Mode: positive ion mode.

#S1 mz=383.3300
69.070:6[C5H9+] 81.070:7[C6H9+] 95.085:9[C7H11+] 97.101:6[C7H13+] 121.065:100[C8H9O+] 147.080:9[C10H11O+] 161.096:7[C11H13O+] 179.069:8 304.055:11 383.330:18[C27H43O+ (precursor)]
What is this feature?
Tentative composition C27H43O+. The call may need more than this one scan. Observed at 1310 s.
Structure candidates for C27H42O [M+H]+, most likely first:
3,5-cholestadien-7-one, CC(C)CCCC(C)C1CCC2C3C(=O)C=C4C=CCCC4(C)C3CCC12C, p=8%
CC(C)CCCC(C)C1CCC2C3C=CC4=CC(O)C=CC4(C)C3CCC12C, p=7%
none of these, p=85%

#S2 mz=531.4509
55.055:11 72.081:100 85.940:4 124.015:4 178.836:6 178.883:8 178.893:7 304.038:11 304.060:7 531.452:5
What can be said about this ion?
Ranked ion formulas (unconfirmed): C33H59N2O3+ (23% of fragment height). Small ions: 72.081 C4H10N+. Observed at 1317 s.

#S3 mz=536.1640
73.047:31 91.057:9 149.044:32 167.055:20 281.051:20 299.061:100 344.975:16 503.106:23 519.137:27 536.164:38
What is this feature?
Losses from the precursor: NH3 to 519.137. Small ions: 149.044 C5H9O5+. Observed at 1324 s.

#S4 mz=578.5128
62.060:100[C2H8NO+] 81.070:10[C6H9+] 86.060:8[C4H8NO+] 95.086:9[C7H11+] 179.127:10[C8H19O4+] 223.242:20[C16H31+] 296.258:63[C18H34NO2+] 304.043:15 314.268:24[C18H36NO3+] 578.513:37[C36H68NO4+ (precursor)]
Annotation?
Tentative composition C36H68NO4+. Observed at 1358 s.

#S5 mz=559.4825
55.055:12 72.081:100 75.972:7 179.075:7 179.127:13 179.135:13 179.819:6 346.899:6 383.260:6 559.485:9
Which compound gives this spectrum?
Ranked ion formulas (unconfirmed): C35H63N2O3+ (20% of fragment height). Small ions: 72.081 C4H10N+. Observed at 1372 s.

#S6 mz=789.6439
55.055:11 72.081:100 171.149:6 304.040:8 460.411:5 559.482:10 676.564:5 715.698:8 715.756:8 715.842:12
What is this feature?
Small ions: 171.149 C9H19N2O+, 72.081 C4H10N+. Observed at 1373 s.

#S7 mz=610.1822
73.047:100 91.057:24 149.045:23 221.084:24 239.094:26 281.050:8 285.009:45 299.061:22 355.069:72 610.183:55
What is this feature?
Reads as siloxane background ion. Observed at 1378 s.

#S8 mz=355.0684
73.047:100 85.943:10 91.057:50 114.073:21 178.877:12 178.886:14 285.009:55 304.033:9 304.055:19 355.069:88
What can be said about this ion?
Reads as siloxane background ion. Observed at 1379 s.

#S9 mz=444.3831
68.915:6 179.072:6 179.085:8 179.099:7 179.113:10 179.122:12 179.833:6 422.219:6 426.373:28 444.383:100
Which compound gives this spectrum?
Losses from the precursor: H2O to 426.373. Observed at 1386 s.

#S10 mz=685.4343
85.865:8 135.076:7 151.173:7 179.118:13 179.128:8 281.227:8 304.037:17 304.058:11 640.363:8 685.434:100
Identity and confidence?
The ion is C42H63NaO4P+. This ion alone may not settle the call. Observed at 1398 s.

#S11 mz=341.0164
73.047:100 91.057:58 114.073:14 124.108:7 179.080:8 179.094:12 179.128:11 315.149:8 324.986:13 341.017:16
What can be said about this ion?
Reads as metal adduct ion. Observed at 1456 s.

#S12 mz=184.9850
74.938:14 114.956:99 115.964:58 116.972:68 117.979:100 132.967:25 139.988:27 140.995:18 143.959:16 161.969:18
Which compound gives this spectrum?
Reads as inorganic or metal-containing ion. Observed at 1564 s.

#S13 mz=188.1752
58.066:12[C3H8N+] 72.081:100[C4H10N+] 100.076:68[C5H10NO+ (loss of C4H12N2)] 112.112:6[C7H14N+ (loss of C2H8N2O)] 114.091:21[C6H12NO+ (loss of C3H10N2)] 117.102:9[C5H13N2O+ (loss of C4H9N)] 131.118:4[C6H15N2O+ (loss of C3H7N)] 171.149:54[C9H19N2O+ (loss of NH3)] 188.175:51[C9H22N3O+ (precursor)]
What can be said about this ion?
[M+H]+ of C9H21N3O; probably N8-Acetylspermidine, CC(=O)NCCCCNCCCN or a near isomer. Observed at 1564 s.
Structure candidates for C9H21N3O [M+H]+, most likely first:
N1-Acetylspermidine, CC(=O)NCCCNCCCCN, p=30%
N8-Acetylspermidine, CC(=O)NCCCCNCCCN, p=6%
none of these, p=64%

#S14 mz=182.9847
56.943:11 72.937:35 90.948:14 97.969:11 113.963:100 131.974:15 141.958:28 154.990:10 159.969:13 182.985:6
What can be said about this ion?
Reads as inorganic or metal-containing ion. Observed at 1565 s.

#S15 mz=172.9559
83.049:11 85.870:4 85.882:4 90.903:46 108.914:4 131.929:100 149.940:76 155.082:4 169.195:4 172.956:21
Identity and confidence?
Reads as inorganic or metal-containing ion. Observed at 1565 s.

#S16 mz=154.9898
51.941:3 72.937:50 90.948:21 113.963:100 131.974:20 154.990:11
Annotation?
Reads as inorganic or metal-containing ion. Observed at 1566 s.

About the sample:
Sample: run type: pooled QC; method: positive ionization, MS/MS, C18 HPLC-HRMS
Dataset: Comparative metabolomics with Metaboseek reveals functions of peroxisomal alpha-oxidation in C. elegans
Accession: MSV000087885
